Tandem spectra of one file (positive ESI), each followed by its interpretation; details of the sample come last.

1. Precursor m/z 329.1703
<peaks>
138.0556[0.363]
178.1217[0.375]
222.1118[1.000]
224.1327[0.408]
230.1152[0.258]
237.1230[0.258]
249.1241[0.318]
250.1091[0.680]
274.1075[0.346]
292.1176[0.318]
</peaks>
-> Fragments with one fitting formula: 138.0556 C7H8NO2+. Elutes at 4.7 min.

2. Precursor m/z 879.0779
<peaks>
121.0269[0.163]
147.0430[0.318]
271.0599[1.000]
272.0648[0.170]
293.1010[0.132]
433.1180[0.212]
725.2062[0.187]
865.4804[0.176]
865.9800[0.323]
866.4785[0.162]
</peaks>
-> Unassigned. Elutes at 5.0 min.

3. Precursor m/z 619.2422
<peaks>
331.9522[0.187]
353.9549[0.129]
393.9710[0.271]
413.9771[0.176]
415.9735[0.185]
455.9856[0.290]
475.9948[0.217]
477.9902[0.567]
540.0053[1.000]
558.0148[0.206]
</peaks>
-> No confident match or formula. Elutes at 5.3 min.

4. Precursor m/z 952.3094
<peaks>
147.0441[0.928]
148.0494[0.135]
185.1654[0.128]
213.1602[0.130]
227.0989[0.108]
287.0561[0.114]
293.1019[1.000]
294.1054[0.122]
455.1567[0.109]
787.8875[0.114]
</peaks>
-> Ion formula probably C43H54NO23+. Estimated probability 0.58. Elutes at 5.6 min.
Possible structures for C43H50O23 [M+NH4]+ (probability): COc1cc(C2Oc3cc(O)cc(OC4OC(CO)C(O)C(O)C4O)c3C=C2OC2OC(COC3OC(C)C(OC(=O)C=Cc4ccc(O)cc4)C(O)C3O)C(O)C(O)C2O)cc(O)c1O, p=0.10 | COc1cc(C2Oc3cc(O)cc(OC4OC(CO)C(O)C(O)C4O)c3C=C2OC2OC(COC(=O)C=Cc3ccc(O)cc3)C(O)C(O)C2OC2OC(CO)C(O)C(O)C2O)ccc1O, p=0.04 | COc1cc(C2=C(OC3OC(COC4OC(C)C(OC(=O)C=Cc5ccc(O)cc5)C(O)C4O)C(O)C(O)C3O)C=C3C(OC4OC(CO)C(O)C(O)C4O)=CC(O)=CC3O2)cc(O)c1O, p=0.04 | not listed, p=0.82
Peaks: 147.0441 C9H7O2+ | 287.0561 C15H11O6+ | 293.1019 C15H17O6+

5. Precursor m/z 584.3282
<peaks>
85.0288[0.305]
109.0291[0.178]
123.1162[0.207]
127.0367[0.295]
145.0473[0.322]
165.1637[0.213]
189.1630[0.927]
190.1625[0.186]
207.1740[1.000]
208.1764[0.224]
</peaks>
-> Fragments with one fitting formula: 165.1637 C12H21+, 109.0291 C6H5O2+, 85.0288 C4H5O2+. Elutes at 6.0 min.

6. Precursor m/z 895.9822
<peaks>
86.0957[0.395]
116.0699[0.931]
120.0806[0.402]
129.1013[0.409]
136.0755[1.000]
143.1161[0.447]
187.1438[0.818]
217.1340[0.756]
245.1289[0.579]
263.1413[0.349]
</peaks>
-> Fragments with one fitting formula: 120.0806 C8H10N+, 116.0699 C5H10NO2+, 86.0957 C5H12N+. Elutes at 6.1 min.

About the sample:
Source: Solanum tuberosum
Instrument: maXis Impact
Preparation in this study: Potato samples processed by six cooking methods, extracted, 5 ul injected on C18 reversed-phase UHPLC, Bruker maXis Impact, positive-mode LC-MS/MS.
Method: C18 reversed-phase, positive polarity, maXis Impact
Strain: All Red
Flesh color: Red
Treatment: Fries
Material: potato tuber
Title: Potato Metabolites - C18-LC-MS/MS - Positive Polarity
Keywords: Potato metabolites
MassIVE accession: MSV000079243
